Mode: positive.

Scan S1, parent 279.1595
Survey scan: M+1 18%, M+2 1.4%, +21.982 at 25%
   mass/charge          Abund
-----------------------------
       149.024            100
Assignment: [M+H]+ of C16H22O4; a weak lead is Dibutyl phthalate, CCCCOC(=O)c1ccccc1C(=O)OCCCC or something close to it. Class: Benzene and substituted derivatives. RT = 1.7 min CE 30.
Assigned peaks: 149.024 C8H5O3+
Chance of each structure for C16H22O4 [M+H]+: Dibutyl phthalate, CCCCOC(=O)c1ccccc1C(=O)OCCCC: 0.48; Diisobutyl phthalate, CC(C)COC(=O)c1ccccc1C(=O)OCC(C)C: 0.06; Octyl hydrogen phthalate, CCCCCCCCOC(=O)c1ccccc1C(=O)O: 0.05; something else: 0.41

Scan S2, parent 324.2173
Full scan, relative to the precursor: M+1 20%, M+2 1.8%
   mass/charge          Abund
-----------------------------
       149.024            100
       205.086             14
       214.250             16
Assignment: [M+NH4]+ of C18H26O4; a weak lead is 2-O-(3-methylbutyl) 1-O-pentyl benzene-1,2-dicarboxylate, CCCCCOC(=O)c1ccccc1C(=O)OCCC(C)C or something close to it. RT = 1.7 min CE 30.
Assigned peaks: 149.024 C8H5O3+

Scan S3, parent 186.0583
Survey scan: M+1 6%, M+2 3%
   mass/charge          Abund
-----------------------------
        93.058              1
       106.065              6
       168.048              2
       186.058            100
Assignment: Tentative composition C8H12NO2S+. The call may need more than this one scan. RT = 1.7 min CE 30.
Assigned peaks: 186.058 C8H12NO2S+ (precursor); 168.048 C8H10NOS+; 106.065 C7H8N+; 93.058 C6H7N+•

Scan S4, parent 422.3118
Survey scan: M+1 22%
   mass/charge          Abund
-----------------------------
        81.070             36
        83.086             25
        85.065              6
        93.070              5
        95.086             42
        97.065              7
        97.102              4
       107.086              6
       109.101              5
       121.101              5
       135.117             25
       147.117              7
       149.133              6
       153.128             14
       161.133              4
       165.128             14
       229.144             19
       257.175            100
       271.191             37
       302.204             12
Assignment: Tentative composition C21H44NO7+. This ion alone may not settle the call. RT = 1.7 min CE 30.
Assigned peaks: 229.144 C12H21O4+; 165.128 C11H17O+; 161.133 C12H17+; 153.128 C10H17O+; 149.133 C11H17+; 147.117 C11H15+; 135.117 C10H15+; 109.101 C8H13+; 107.086 C8H11+; 97.102 C7H13+; 97.065 C6H9O+; 95.086 C7H11+; 93.070 C7H9+; 85.065 C5H9O+; 83.086 C6H11+; 81.070 C6H9+

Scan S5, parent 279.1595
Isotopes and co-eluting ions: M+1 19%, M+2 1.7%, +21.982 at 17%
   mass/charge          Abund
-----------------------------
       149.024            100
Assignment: [M+H]+ of C16H22O4; a weak lead is Dibutyl phthalate, CCCCOC(=O)c1ccccc1C(=O)OCCCC or something close to it. RT = 1.7 min CE 30.
Assigned peaks: 149.024 C8H5O3+
Chance of each structure for C16H22O4 [M+H]+: Dibutyl phthalate, CCCCOC(=O)c1ccccc1C(=O)OCCCC: 0.48; Diisobutyl phthalate, CC(C)COC(=O)c1ccccc1C(=O)OCC(C)C: 0.08; Octyl hydrogen phthalate, CCCCCCCCOC(=O)c1ccccc1C(=O)O: 0.05; MEHP, CCCCC(CC)COC(=O)c1ccccc1C(=O)O: 0.04; something else: 0.35

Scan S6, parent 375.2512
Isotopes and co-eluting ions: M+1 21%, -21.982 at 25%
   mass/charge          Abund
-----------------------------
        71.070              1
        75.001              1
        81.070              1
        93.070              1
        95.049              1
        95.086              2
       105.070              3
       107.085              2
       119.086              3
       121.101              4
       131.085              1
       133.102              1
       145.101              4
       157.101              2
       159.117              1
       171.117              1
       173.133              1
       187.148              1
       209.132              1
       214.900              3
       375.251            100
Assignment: C21H36NaO4+; most likely C21H36O4 as [M+Na]+. No structure assigned. RT = 1.7 min CE 30.
Assigned peaks: 375.251 C21H36NaO4+ (precursor); 187.148 C14H19+; 173.133 C13H17+; 171.117 C13H15+; 159.117 C12H15+; 157.101 C12H13+; 145.101 C11H13+; 133.102 C10H13+; 131.085 C10H11+; 119.086 C9H11+; 107.085 C8H11+; 105.070 C8H9+; 95.086 C7H11+; 95.049 C6H7O+; 93.070 C7H9+; 81.070 C6H9+
Chance of each structure for C21H36O4 [M+Na]+: COC1CCC23CCC(C)C(C)(C(O)CC(C)(CCO)C(=O)C2C)C13: 0.15; CC(O)C1(O)CCC2C3CCC4CC(O)CCC4(C)C3C(O)CC21C: 0.04; something else: 0.81

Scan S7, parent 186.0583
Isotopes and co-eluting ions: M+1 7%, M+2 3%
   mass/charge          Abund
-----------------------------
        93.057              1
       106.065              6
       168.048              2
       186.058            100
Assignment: Tentative composition C8H12NO2S+. The call may need more than this one scan. RT = 1.7 min CE 30.
Assigned peaks: 186.058 C8H12NO2S+ (precursor); 168.048 C8H10NOS+; 106.065 C7H8N+; 93.057 C6H7N+•

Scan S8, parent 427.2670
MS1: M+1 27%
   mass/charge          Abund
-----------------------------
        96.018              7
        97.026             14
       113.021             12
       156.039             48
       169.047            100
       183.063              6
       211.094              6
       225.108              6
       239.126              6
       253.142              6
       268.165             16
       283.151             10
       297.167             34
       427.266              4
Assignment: C21H40NaO7+; most likely C21H40O7 as [M+Na]+. No structure assigned. RT = 1.7 min CE 30.
Assigned peaks: 427.266 C21H40NaO7+ (precursor); 297.167 C14H26NaO5+; 253.142 C12H22NaO4+; 239.126 C11H20NaO4+; 211.094 C9H16NaO4+; 183.063 C7H12NaO4+; 169.047 C6H10NaO4+; 113.021 C3H6NaO3+; 97.026 C3H6NaO2+

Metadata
Organism: Arabidopsis thaliana
Mass spectrometer: Thermo Q Exactive HF hybrid Orbitrap
Material: plant tissue
Method: lipidomics, CSH C18, positive mode
Title: Arabidopsis Nit1 knockout metabolomics
